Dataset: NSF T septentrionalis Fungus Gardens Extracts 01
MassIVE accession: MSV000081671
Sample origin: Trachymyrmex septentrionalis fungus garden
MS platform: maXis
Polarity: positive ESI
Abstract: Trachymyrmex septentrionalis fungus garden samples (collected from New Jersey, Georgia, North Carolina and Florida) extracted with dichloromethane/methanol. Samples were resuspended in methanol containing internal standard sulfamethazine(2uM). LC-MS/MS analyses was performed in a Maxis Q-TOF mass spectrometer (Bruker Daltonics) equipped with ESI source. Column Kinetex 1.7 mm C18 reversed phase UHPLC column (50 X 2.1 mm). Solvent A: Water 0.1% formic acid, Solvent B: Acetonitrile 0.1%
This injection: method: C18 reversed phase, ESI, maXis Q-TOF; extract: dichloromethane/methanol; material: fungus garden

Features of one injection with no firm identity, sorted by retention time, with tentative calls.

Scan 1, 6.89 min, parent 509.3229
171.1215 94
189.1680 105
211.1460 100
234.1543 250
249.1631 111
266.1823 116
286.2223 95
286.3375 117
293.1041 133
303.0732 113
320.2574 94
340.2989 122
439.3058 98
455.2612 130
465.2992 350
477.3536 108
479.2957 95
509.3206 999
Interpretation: Composition C30H46NaO5+; not identified further. Another ion of the same compound would help confirm this.

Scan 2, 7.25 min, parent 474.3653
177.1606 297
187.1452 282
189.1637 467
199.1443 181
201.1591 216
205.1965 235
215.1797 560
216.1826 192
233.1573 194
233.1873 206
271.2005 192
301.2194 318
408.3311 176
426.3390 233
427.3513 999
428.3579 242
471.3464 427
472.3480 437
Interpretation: Best ion formula, uncertain: C30H49O4+. What was isolated is the M+1 isotope of that ion.

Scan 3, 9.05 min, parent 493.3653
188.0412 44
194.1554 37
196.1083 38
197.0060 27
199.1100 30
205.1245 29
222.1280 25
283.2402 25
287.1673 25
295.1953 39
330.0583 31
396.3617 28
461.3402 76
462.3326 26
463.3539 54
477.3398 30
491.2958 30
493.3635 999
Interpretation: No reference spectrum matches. No formula scored well. Neutral losses: CH2O to 463.3539, CH4O to 461.3402.
